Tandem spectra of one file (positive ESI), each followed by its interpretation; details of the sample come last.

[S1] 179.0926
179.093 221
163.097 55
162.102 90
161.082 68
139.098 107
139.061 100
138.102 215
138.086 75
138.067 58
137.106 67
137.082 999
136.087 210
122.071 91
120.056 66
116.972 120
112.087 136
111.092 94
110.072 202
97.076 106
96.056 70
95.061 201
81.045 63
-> Fragments: 137.082 C6H9N4+, 136.087 C7H10N3+, 110.072 C5H8N3+. C8H11N4O+; most likely C8H10N4O as [M+H]+. No structure assigned. (p = 0.83). Eluted at 7.5 min.

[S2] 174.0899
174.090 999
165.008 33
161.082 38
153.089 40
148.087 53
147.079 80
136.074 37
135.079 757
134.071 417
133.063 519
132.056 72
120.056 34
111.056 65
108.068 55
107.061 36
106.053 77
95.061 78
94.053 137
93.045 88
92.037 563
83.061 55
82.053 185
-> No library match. No formula scored well. Losses from the precursor: HCN to 147.079. Low-mass fragments fit 134.071 C7H8N3+, 132.056 C7H6N3+, 95.061 C5H7N2+. Eluted at 7.5 min.

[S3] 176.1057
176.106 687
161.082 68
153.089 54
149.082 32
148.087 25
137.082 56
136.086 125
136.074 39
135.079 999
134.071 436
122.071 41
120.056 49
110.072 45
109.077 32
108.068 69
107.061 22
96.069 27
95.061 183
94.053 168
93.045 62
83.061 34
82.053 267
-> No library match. No formula scored well. Low-mass fragments fit 161.082 C8H9N4+, 137.082 C6H9N4+, 134.071 C7H8N3+. Eluted at 7.5 min.

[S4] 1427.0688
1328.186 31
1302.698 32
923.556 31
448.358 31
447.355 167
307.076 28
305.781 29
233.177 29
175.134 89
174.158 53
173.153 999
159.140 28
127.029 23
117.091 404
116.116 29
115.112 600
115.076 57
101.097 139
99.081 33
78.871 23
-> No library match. No formula scored well. Low-mass fragments fit 173.153 C10H21O2+, 117.091 C6H13O2+, 115.112 C7H15O+. Eluted at 7.6 min.

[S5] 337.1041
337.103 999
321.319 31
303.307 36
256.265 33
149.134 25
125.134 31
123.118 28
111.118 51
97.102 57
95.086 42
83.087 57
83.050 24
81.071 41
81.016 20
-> Tentative composition C18H18NaO5+. This scan alone may not settle the call. Eluted at 7.4 min.

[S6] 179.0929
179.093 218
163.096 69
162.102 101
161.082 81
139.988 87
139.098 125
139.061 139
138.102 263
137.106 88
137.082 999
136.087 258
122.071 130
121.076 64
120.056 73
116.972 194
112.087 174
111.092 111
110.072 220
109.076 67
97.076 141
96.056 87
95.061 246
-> C8H11N4O+; most likely C8H10N4O as [M+H]+. No structure assigned. (p = 0.83). Eluted at 7.4 min.

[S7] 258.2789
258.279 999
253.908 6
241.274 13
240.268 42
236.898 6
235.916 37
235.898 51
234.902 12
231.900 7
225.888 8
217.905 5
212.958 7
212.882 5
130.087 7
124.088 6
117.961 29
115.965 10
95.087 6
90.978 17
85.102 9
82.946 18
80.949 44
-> Reads as inorganic or metal-containing ion. (p = 0.80). Eluted at 7.8 min.

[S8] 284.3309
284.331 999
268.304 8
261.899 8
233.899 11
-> Composition C19H42N+; not identified further. This scan alone may not settle the call. Eluted at 7.4 min.

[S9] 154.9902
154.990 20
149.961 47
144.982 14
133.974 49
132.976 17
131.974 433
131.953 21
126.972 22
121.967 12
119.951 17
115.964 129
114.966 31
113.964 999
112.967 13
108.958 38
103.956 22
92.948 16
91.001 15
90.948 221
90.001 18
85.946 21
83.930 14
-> Reads as inorganic or metal-containing ion. (p = 0.80). Eluted at 7.8 min.

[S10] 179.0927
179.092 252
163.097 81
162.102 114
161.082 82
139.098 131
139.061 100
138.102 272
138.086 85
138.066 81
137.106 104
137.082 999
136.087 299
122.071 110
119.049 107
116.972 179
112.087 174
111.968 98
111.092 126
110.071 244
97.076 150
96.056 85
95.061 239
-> Assigned ions: 137.082 C6H9N4+, 136.087 C7H10N3+, 112.087 C5H10N3+, 110.071 C5H8N3+, 97.076 C5H9N2+, 95.061 C5H7N2+. Tentative composition C8H11N4O+. (p = 0.88). Eluted at 7.7 min.

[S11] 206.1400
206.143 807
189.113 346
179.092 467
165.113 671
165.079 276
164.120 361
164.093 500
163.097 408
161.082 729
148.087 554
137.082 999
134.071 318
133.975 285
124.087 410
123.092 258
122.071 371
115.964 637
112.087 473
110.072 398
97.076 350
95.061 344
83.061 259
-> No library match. Formula candidates: C10H16N5+ 0.88. Losses from the precursor: NH3 to 189.113, C3H6 to 164.093, C2H7N to 161.082. Low-mass fragments fit 165.113 C8H13N4+, 164.093 C7H10N5+, 161.082 C8H9N4+, 148.087 C8H10N3+, 137.082 C6H9N4+, 124.087 C6H10N3+, 112.087 C5H10N3+, 110.072 C5H8N3+. Often a marker: 110.072 (histidine immonium); isomers are possible. Eluted at 7.5 min.

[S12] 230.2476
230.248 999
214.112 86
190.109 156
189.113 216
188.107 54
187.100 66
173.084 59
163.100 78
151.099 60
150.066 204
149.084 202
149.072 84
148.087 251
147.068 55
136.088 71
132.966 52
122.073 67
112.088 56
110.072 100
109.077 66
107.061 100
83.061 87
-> Tentative composition C14H32NO+. This scan alone may not settle the call. Eluted at 7.5 min.

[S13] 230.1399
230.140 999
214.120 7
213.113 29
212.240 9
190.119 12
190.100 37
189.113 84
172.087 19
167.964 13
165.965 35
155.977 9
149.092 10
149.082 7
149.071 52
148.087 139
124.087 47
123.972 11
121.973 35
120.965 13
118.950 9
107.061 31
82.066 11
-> Peaks explained: 189.113 C10H13N4+, 148.087 C8H10N3+, 124.087 C6H10N3+, 107.061 C6H7N2+. Tentative composition C12H16N5+. (p = 0.81). Eluted at 7.8 min.

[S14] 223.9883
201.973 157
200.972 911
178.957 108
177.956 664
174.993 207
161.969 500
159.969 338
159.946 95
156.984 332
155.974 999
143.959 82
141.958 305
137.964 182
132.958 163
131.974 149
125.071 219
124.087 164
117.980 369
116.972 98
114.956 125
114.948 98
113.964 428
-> Reads as inorganic or metal-containing ion. (p = 0.80). Eluted at 7.8 min.

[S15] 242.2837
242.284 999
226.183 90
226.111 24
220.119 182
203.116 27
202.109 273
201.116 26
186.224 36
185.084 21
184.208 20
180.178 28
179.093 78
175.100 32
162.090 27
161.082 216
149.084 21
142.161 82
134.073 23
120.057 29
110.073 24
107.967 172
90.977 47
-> Tentative composition C16H36N+. Eluted at 7.7 min.

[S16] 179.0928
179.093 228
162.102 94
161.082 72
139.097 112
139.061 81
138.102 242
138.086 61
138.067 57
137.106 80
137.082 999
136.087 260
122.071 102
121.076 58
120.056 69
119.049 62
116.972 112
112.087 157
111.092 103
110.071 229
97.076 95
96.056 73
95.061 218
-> Tentative composition C8H11N4O+. (p = 0.88). Eluted at 7.6 min.

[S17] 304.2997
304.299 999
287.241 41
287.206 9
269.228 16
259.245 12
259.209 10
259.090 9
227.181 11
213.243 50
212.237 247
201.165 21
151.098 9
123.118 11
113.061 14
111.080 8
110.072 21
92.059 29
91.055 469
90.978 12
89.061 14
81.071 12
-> [M]+ of C21H38N; probably Benzododecinium, CCCCCCCCCCCC[N+](C)(C)Cc1ccccc1 or a near isomer. Likely class: Benzene and substituted derivatives. This scan alone may not settle the call. (p = 0.90). Eluted at 7.4 min.
Chance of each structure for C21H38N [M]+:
  Benzododecinium, CCCCCCCCCCCC[N+](C)(C)Cc1ccccc1, p=0.90
  other, p=0.10

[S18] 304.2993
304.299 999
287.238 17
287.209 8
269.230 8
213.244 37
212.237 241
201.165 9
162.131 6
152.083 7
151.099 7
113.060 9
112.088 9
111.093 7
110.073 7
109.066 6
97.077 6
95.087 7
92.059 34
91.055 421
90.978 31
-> C21H38N+; most likely C21H38N as [M]+. No structure assigned. Likely class: Benzene and substituted derivatives. This scan alone may not settle the call. (p = 0.84). Eluted at 7.5 min.
Chance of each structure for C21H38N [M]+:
  Benzododecinium, CCCCCCCCCCCC[N+](C)(C)Cc1ccccc1, p=0.30
  benzyl-dodecan-2-yl-dimethylazanium, CCCCCCCCCCC(C)[N+](C)(C)Cc1ccccc1, p=0.05
  other, p=0.65

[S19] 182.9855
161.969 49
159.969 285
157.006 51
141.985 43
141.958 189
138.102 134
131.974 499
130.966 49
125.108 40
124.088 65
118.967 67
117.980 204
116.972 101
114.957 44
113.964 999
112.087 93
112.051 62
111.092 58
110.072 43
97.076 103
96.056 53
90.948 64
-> Reads as inorganic or metal-containing ion. (p = 0.80). Eluted at 7.6 min.

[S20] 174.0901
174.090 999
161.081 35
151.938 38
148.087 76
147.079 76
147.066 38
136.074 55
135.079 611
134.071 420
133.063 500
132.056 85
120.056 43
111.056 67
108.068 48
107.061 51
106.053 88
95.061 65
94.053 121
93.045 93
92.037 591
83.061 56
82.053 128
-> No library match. No formula scored well. Losses from the precursor: HCN to 147.079. Low-mass fragments fit 147.066 C7H7N4+, 134.071 C7H8N3+, 132.056 C7H6N3+, 120.056 C6H6N3+, 107.061 C6H7N2+. Eluted at 7.7 min.

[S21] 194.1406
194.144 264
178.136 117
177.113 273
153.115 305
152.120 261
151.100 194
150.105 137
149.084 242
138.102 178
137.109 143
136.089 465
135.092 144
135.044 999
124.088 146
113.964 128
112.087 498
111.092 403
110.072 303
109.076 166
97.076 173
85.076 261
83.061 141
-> Composition C9H16N5+; not identified further. This scan alone may not settle the call. Eluted at 7.7 min.

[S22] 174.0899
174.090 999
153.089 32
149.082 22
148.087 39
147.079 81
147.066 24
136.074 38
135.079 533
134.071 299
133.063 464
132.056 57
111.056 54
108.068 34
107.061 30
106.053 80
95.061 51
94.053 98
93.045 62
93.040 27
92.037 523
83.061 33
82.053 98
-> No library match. No formula scored well. Losses from the precursor: HCN to 147.079. Low-mass fragments fit 134.071 C7H8N3+, 132.056 C7H6N3+, 95.061 C5H7N2+. Eluted at 7.6 min.

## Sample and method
Listed for the study as a whole: Homo sapiens, environmental samples
Acquired on: Orbitrap (Q-Exactive)
Study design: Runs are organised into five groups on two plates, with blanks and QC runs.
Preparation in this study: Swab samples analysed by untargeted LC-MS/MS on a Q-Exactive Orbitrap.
Sample metadata: material: swab
Accession: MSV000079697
